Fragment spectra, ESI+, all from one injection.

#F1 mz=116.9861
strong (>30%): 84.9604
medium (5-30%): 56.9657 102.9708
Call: Likely inorganic or metal-containing ion. (p = 0.80).

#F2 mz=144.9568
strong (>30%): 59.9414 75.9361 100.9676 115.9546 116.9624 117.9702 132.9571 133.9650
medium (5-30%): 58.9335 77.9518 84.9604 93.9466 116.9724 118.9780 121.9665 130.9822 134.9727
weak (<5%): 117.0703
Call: Likely inorganic or metal-containing ion. (p = 0.80).

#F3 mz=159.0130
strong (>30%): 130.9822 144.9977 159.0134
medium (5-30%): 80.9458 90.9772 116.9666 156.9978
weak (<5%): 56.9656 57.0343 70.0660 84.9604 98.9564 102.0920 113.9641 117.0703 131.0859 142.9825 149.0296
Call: Likely inorganic or metal-containing ion. (p = 0.80).

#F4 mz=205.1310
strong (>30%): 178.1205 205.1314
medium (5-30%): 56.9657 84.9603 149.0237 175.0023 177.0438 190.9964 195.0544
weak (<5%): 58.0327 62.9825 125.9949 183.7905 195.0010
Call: Best ion formula, uncertain: C10H18N2NaO+.

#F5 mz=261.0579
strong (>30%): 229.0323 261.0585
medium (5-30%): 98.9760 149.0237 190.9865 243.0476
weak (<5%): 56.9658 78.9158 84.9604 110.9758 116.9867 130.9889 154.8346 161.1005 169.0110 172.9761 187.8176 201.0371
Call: Best ion formula, uncertain: C8H14NaO8+. This spectrum alone may not be enough to confirm it. (p = 0.79).
Candidates for C8H14O8 [M+Na]+, with the chance of each: COC1(C(=O)O)OC(CO)C(O)C(O)C1O, p=0.17; mucic acid dimethyl ester, COC(=O)C(O)C(O)C(O)C(O)C(=O)OC, p=0.03; none of these, p=0.80
Annotated peaks: 261.0585 = precursor; 243.0476 = C8H12NaO7+ (loss of H2O); 229.0323 = C7H10NaO7+ (loss of CH4O); 201.0371 = C6H10NaO6+ (loss of C2H4O2); 169.0110 = C5H6NaO5+ (loss of C3H8O3)

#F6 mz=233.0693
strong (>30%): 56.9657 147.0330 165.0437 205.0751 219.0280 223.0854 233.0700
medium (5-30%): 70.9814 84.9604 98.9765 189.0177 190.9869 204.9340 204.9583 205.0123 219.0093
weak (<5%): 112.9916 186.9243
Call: Reads as calcium adduct ion (CaC8H17O5+). (p = 0.61).

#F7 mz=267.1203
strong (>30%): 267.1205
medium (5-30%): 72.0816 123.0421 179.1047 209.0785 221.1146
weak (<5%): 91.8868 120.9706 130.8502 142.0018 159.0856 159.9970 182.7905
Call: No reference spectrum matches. No confident formula.

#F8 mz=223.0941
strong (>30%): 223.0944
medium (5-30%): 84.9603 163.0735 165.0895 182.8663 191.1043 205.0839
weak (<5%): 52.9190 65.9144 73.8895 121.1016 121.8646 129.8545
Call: Best ion formula, uncertain: C10H16NaO4+. A better scan would help confirm this.

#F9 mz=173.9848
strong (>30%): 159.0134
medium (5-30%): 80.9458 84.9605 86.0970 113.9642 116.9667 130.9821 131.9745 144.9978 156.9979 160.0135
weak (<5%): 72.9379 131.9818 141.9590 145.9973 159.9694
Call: Likely inorganic or metal-containing ion. (p = 0.80).

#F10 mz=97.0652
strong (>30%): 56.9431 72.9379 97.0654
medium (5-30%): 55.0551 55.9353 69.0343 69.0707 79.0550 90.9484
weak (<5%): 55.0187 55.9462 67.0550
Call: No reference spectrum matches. No confident formula. Mass differences fit H2O to 79.0550. Fragments with one fitting formula: 79.0550 C6H7+.

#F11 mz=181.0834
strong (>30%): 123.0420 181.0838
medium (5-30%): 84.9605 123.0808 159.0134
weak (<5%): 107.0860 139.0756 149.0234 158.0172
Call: Best ion formula, uncertain: C8H14NaO3+. (p = 0.87).
Candidates for C8H14O3 [M+Na]+, with the chance of each: 1-hydroxypropyl 2-methylbut-2-enoate, CC=C(C)C(=O)OC(O)CC, p=0.27; 4-hydroxy-4-methylheptane-2,6-dione, CC(=O)CC(C)(O)CC(C)=O, p=0.09; 1-hydroxypropyl 3-methylbut-2-enoate, CCC(O)OC(=O)C=C(C)C, p=0.07; 6-hydroxy-6-methylheptane-2,4-dione, CC(=O)CC(=O)CC(C)(C)O, p=0.06; none of these, p=0.51
Annotated peaks: 181.0838 = precursor; 139.0756 = C8H11O2+ (loss of H3NaO); 123.0808 = C8H11O+ (loss of H3NaO2); 123.0420 = C5H8NaO2+ (loss of C3H6O)

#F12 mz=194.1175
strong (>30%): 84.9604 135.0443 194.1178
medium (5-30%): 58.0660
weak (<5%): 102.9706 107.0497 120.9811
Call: Tentatively (4-carboxyphenyl)methyl-trimethylazanium, C[N+](C)(C)Cc1ccc(C(=O)O)cc1 (C11H16NO2, [M]+). (p = 0.53).
Candidates for C11H16NO2 [M]+, with the chance of each: (4-carboxyphenyl)methyl-trimethylazanium, C[N+](C)(C)Cc1ccc(C(=O)O)cc1, p=0.53; (3-carboxyphenyl)methyl-trimethylazanium, C[N+](C)(C)Cc1cccc(C(=O)O)c1, p=0.05; none of these, p=0.42
Annotated peaks: 194.1178 = precursor; 135.0443 = C8H7O2+ (loss of C3H9N); 107.0497 = C7H7O+ (loss of C4H9NO); 58.0660 = C3H8N+

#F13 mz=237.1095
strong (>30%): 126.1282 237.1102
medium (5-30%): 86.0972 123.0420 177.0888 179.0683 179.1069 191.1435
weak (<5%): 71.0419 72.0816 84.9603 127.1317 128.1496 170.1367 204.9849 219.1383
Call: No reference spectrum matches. No confident formula. Mass differences fit C2H4O2 to 177.0888.

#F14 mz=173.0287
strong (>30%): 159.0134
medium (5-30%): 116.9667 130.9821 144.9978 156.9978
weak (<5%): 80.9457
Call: Reads as magnesium adduct ion (MgC4H6N4ONa+). (p = 0.83).

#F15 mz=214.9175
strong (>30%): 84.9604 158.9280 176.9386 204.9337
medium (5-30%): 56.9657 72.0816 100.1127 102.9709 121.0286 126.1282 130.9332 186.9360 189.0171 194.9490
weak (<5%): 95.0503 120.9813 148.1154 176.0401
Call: Likely inorganic or metal-containing ion. (p = 0.80).

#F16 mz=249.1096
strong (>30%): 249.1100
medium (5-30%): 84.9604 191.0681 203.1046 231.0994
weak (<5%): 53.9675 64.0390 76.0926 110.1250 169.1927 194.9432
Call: Best ion formula, uncertain: C12H18NaO4+. This spectrum alone may not be enough to confirm it.

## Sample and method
Mass spectrometer: Q Exactive
Preparation in this study: Commercial chemical standards in 96-well plate, positive-mode ESI, Q Exactive Orbitrap LC-MS/MS.
Material: ASCORBATE
Method: positive ESI, Q Exactive Orbitrap
Run type: standard
Title: MSMS-Chooser - GNPS00005
MassIVE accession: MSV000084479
